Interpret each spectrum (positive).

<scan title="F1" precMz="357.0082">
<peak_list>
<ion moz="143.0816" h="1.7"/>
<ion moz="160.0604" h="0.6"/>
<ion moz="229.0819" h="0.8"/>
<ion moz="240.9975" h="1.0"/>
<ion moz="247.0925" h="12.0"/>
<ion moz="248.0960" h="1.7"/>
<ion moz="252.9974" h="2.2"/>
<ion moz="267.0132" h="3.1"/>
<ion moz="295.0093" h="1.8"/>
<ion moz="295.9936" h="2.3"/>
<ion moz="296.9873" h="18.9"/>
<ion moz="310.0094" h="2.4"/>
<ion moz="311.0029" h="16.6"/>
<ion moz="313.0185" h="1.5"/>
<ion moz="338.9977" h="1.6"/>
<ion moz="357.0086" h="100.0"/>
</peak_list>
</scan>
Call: Losses from the precursor: CH2O2 to 311.0029, C2H4O2 to 296.9873. Low-mass fragments fit 143.0816 C6H11N2O2+. It comes off at 125 s.

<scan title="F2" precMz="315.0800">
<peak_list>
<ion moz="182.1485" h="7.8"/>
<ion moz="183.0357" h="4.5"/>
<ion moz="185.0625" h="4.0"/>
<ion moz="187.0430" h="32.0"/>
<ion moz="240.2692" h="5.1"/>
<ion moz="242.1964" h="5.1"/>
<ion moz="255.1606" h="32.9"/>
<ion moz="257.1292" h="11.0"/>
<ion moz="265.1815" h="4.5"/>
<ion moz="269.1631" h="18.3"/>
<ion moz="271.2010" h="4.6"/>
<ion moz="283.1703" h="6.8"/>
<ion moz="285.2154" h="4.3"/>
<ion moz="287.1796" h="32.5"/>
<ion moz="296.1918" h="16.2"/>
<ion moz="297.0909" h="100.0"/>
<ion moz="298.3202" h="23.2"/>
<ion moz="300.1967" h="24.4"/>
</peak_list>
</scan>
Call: Ion formula probably C10H16N2NaO8+. This ion alone may not settle the call. Much of the strong signal is not assigned to this ion. It comes off at 133 s.

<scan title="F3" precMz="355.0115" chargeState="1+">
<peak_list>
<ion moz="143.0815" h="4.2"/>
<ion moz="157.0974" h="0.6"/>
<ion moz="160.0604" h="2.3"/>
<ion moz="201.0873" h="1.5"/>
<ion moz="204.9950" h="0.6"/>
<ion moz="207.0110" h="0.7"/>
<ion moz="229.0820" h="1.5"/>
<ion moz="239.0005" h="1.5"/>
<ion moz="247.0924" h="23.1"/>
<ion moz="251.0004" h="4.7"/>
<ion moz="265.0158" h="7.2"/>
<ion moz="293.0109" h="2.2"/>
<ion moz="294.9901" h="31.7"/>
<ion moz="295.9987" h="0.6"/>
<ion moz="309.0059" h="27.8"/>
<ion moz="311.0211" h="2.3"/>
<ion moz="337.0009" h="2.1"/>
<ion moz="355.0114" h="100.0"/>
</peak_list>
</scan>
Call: Losses from the precursor: CH2O2 to 309.0059, C2H4O2 to 294.9901. Low-mass fragments fit 143.0815 C6H11N2O2+. It comes off at 134 s.

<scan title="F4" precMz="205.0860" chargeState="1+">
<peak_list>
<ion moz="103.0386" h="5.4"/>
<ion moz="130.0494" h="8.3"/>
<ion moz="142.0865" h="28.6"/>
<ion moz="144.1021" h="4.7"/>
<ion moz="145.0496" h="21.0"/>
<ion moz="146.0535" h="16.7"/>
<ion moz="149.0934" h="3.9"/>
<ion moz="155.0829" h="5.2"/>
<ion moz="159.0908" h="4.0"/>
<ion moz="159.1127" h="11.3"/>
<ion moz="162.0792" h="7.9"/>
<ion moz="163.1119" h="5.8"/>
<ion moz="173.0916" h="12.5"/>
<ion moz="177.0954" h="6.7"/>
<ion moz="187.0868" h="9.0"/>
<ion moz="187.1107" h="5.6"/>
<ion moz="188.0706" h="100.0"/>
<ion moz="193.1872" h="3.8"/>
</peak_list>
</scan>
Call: Low-mass fragments fit 159.1127 C7H15N2O2+, 142.0865 C7H12NO2+. It comes off at 137 s.

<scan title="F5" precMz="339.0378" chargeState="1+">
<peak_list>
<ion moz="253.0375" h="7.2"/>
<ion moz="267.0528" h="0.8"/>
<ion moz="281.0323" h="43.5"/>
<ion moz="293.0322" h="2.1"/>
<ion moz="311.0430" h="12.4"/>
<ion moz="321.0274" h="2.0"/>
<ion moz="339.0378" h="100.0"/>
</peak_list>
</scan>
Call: Reads as metal adduct ion. It comes off at 138 s.

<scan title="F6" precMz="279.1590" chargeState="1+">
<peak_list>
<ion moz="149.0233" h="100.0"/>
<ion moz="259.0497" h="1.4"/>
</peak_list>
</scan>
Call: Ion formula probably C16H23O4+. It comes off at 140 s.
Ranked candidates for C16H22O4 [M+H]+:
0.27 Dibutyl phthalate, CCCCOC(=O)c1ccccc1C(=O)OCCCC
0.73 not listed
Peak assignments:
149.0233: C8H5O3+

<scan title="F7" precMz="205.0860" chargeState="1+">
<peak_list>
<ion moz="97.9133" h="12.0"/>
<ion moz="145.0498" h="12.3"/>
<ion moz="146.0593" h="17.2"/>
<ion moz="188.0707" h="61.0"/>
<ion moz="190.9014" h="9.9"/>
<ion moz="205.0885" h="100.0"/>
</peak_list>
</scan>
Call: Ion formula probably C12H13O3+. A better scan would help confirm this. It comes off at 144 s.

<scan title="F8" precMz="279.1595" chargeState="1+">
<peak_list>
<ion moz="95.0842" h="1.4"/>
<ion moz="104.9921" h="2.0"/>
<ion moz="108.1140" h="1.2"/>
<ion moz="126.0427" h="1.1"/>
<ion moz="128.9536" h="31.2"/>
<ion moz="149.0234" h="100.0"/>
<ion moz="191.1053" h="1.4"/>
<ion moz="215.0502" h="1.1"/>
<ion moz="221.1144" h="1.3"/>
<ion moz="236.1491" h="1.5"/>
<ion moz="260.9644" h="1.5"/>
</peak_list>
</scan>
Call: Ion formula probably C16H23O4+. A better scan would help confirm this. It comes off at 151 s.
Ranked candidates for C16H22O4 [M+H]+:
0.15 Dibutyl phthalate, CCCCOC(=O)c1ccccc1C(=O)OCCCC
0.04 Diisobutyl phthalate, CC(C)COC(=O)c1ccccc1C(=O)OCC(C)C
0.03 Octyl hydrogen phthalate, CCCCCCCCOC(=O)c1ccccc1C(=O)O
0.78 not listed
Peak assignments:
149.0234: C8H5O3+

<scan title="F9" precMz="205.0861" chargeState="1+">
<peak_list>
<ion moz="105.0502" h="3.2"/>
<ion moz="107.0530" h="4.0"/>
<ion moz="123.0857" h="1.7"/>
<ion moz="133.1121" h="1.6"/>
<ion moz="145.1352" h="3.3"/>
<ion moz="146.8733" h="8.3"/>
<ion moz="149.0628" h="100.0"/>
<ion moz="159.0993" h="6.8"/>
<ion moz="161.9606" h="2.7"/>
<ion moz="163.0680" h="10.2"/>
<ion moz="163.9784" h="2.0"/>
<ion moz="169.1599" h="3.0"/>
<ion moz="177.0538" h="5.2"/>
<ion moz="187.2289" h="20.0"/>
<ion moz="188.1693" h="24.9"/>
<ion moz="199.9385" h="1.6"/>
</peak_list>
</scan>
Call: Ion formula probably C12H13O3+. A better scan would help confirm this. Much of the strong signal is not assigned to this ion. It comes off at 171 s.

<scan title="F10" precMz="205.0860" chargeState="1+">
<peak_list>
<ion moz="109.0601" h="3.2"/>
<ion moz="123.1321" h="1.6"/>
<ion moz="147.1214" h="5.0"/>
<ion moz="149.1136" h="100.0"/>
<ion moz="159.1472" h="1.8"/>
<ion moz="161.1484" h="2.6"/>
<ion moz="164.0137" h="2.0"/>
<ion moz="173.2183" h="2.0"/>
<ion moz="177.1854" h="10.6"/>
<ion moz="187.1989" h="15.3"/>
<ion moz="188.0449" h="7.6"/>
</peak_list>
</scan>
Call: Ion formula probably C12H13O3+. A better scan would help confirm this. Much of the strong signal is not assigned to this ion. It comes off at 181 s.

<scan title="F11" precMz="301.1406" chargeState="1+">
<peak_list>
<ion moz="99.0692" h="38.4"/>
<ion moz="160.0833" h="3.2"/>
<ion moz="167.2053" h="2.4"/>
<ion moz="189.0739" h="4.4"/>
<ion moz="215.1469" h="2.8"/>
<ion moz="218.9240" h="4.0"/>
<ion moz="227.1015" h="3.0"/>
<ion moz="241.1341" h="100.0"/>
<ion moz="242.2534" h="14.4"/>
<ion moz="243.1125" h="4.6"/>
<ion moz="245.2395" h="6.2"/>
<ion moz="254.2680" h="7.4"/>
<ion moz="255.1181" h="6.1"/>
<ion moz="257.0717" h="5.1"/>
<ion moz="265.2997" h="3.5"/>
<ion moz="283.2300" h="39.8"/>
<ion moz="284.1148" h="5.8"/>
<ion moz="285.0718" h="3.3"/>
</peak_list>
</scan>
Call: Ion formula C16H22NaO4+; adduct and structure open. This ion alone may not settle the call. It comes off at 189 s.

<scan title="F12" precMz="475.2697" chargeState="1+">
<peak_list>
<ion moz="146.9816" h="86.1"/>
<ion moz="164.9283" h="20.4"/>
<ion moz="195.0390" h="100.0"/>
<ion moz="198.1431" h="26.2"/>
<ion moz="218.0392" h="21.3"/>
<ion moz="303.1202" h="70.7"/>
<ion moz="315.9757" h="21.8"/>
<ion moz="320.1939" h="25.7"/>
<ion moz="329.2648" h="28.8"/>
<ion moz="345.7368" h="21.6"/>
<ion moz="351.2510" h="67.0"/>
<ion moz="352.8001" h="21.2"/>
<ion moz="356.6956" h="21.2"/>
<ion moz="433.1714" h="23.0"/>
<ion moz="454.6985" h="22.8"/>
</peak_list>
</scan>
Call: Ion formula probably C28H35N4O3+. A better scan would help confirm this. It comes off at 213 s.

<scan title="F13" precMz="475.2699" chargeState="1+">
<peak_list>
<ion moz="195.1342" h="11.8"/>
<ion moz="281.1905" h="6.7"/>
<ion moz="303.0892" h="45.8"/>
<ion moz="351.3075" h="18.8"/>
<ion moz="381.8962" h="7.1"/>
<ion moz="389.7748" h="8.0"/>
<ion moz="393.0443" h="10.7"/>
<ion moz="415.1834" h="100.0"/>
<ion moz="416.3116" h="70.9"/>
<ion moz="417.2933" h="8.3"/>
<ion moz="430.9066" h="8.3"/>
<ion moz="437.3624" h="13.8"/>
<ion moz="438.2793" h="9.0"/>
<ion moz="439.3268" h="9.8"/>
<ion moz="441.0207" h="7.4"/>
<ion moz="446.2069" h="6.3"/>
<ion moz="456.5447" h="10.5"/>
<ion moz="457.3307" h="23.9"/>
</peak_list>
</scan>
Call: Ion formula probably C28H35N4O3+. A better scan would help confirm this. Much of the strong signal is not assigned to this ion. It comes off at 221 s.

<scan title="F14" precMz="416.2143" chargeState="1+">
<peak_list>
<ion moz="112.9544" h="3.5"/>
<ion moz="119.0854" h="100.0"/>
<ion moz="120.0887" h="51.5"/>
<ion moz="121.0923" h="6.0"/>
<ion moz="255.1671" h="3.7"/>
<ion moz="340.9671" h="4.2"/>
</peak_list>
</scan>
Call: Ion formula probably C24H31O6+. The selected precursor is its M+1 isotope peak. It comes off at 225 s.

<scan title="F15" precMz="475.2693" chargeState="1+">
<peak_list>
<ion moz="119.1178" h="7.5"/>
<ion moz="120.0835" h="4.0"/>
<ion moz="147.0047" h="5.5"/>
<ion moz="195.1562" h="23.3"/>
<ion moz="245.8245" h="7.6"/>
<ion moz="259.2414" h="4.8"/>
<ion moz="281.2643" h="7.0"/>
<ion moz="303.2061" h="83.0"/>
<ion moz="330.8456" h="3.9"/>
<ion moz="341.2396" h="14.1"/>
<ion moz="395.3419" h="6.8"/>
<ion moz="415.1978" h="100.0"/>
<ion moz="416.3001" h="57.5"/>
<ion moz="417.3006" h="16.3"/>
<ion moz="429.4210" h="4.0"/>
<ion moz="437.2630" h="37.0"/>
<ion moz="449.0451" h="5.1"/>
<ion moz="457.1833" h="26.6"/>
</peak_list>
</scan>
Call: Ion formula probably C28H35N4O3+. A better scan would help confirm this. It comes off at 233 s.

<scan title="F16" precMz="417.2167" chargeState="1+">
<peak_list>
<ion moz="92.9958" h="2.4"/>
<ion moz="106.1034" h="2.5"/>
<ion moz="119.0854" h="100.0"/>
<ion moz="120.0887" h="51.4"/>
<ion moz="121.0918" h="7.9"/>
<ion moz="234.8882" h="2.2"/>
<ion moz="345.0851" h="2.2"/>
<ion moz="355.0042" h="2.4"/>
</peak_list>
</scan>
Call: Low-mass fragments fit 119.0854 C9H11+. Tentative formulas, best first: C26H29N2O3+ (62% of fragment height). It comes off at 234 s.

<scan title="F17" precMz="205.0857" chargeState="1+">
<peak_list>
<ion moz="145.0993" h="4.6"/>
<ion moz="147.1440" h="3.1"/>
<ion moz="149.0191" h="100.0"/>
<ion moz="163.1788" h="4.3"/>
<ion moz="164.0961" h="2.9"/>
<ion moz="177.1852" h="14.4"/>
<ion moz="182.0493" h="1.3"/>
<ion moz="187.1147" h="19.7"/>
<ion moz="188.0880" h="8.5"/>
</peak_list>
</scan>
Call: Ion formula probably C12H13O3+. A better scan would help confirm this. Much of the strong signal is not assigned to this ion. It comes off at 239 s.

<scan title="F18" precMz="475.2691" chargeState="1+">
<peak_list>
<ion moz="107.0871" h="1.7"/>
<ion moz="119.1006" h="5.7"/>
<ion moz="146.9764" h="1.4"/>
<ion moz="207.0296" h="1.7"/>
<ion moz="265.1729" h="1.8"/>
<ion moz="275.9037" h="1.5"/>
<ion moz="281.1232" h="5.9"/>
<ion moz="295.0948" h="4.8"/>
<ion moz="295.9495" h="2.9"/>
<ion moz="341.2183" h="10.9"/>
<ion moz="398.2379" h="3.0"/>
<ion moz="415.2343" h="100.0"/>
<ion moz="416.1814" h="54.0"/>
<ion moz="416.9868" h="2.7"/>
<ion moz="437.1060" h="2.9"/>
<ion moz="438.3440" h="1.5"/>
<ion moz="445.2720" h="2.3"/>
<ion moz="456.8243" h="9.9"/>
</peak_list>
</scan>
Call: Ion formula probably C28H35N4O3+. A better scan would help confirm this. It comes off at 244 s.

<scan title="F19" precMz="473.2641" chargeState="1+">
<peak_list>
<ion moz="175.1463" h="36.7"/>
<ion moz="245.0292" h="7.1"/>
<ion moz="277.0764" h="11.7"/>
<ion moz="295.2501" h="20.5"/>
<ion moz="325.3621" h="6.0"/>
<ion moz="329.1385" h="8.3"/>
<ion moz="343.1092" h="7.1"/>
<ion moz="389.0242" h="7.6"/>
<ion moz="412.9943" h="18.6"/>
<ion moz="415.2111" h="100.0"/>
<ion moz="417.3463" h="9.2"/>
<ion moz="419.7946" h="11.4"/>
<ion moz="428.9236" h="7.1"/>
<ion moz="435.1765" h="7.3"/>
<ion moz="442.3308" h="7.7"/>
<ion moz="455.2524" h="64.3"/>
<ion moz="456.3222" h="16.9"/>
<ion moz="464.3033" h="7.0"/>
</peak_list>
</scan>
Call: Ion formula probably C26H37N2O6+. A better scan would help confirm this. It comes off at 266 s.
Peak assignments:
455.2524: C26H35N2O5+ (loss of H2O)
415.2111: C24H31O6+ (loss of C2H6N2)
329.1385: C19H21O5+

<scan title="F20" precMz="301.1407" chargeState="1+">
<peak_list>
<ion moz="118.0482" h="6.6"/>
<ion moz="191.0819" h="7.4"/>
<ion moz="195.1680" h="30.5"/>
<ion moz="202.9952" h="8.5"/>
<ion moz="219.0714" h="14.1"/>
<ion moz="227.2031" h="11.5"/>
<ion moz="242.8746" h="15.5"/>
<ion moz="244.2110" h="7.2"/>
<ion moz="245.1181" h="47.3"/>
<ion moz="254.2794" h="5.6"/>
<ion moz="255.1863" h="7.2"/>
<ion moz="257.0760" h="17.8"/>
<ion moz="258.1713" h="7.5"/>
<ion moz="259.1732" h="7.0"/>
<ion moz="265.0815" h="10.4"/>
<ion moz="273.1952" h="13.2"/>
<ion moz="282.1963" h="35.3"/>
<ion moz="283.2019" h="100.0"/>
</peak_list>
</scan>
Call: Ion formula C16H22NaO4+; adduct and structure open. This ion alone may not settle the call. It comes off at 281 s.

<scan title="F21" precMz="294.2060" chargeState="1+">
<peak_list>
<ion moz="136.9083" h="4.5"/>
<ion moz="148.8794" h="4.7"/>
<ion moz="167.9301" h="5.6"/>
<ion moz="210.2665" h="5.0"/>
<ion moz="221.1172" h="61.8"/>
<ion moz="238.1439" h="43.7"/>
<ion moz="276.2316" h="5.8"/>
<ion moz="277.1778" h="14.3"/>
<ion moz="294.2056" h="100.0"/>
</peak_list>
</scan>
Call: Ion formula probably C17H28NO3+. It comes off at 282 s.
Peak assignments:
294.2056: precursor
238.1439: C13H20NO3+ (loss of C4H8)
221.1172: C13H17O3+ (loss of C4H11N)

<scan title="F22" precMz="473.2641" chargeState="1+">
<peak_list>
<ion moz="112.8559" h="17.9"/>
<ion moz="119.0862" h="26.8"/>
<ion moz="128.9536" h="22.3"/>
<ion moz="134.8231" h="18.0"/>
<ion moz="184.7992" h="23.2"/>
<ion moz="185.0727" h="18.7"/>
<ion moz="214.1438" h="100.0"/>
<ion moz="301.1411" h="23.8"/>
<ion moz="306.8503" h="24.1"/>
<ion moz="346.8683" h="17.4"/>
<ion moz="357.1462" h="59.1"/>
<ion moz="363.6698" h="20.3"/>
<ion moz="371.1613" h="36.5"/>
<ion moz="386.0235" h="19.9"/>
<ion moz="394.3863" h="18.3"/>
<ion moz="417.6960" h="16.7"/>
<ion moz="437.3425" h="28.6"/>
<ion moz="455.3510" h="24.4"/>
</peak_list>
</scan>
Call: Ion formula probably C26H37N2O6+. A better scan would help confirm this. It comes off at 321 s.

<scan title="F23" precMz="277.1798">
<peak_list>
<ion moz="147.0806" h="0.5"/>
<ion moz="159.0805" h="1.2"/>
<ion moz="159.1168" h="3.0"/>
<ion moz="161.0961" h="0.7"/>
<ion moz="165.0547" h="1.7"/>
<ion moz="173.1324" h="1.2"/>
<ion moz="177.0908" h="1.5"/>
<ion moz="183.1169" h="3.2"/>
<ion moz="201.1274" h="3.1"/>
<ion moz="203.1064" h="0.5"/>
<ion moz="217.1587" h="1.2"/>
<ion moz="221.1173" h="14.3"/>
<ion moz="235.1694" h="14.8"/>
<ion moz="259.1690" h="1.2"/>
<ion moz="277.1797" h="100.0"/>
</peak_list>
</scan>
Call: Ion C17H25O3+, likely [M+H]+ of C17H24O3; structure open. It comes off at 327 s.
Ranked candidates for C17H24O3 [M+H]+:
0.08 (2,6-ditert-butyl-4-formylphenyl) acetate, CC(=O)Oc1c(C(C)(C)C)cc(C=O)cc1C(C)(C)C
0.06 1-(3,5-ditert-butyl-4-hydroxyphenyl)propane-1,2-dione, CC(=O)C(=O)c1cc(C(C)(C)C)c(O)c(C(C)(C)C)c1
0.86 not listed
Peak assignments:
277.1797: precursor
259.1690: C17H23O2+ (loss of H2O)
235.1694: C15H23O2+ (loss of C2H2O)
221.1173: C13H17O3+ (loss of C4H8)
217.1587: C15H21O+ (loss of C2H4O2)
201.1274: C14H17O+ (loss of C3H8O2)
183.1169: C14H15+ (loss of C3H10O3)
177.0908: C11H13O2+
173.1324: C13H17+
165.0547: C9H9O3+
161.0961: C11H13O+
159.1168: C12H15+
159.0805: C11H11O+

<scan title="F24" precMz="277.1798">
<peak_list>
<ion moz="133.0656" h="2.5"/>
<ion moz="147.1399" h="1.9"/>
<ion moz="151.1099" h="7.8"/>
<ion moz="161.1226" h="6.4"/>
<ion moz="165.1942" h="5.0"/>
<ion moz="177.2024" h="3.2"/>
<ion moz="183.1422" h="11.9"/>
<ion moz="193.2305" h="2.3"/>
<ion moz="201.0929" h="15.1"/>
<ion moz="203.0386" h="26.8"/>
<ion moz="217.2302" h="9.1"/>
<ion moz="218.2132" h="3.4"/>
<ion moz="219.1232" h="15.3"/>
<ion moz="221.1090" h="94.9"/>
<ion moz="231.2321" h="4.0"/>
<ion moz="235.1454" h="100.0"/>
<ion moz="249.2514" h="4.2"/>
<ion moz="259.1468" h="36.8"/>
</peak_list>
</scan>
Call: Ion formula C17H25O3+; adduct and structure open. A better scan would help confirm this. Much of the strong signal is not assigned to this ion. It comes off at 328 s.

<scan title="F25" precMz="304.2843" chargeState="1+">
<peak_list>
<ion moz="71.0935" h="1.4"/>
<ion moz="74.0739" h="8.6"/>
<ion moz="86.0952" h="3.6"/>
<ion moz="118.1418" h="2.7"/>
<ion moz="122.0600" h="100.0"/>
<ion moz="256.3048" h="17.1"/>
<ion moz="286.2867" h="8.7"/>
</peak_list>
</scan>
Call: Ion formula probably C17H38NO3+. A better scan would help confirm this. It comes off at 341 s.

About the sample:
Species: Homo sapiens
Study design: Plasma lipidomics of two patient cohorts sampled before and one hour after an intervention: exercise treadmill testing or a planned myocardial infarction. Each patient serves as their own control.
Preparation in this study: Modified Folch chloroform/methanol extraction of 25 µL plasma; reversed-phase CSH C18 LC with positive ESI on an LTQ Orbitrap Velos; Agilent 6560 IM-QTOF also used.
Extract: modified Folch chloroform/methanol
Material: plasma
Method: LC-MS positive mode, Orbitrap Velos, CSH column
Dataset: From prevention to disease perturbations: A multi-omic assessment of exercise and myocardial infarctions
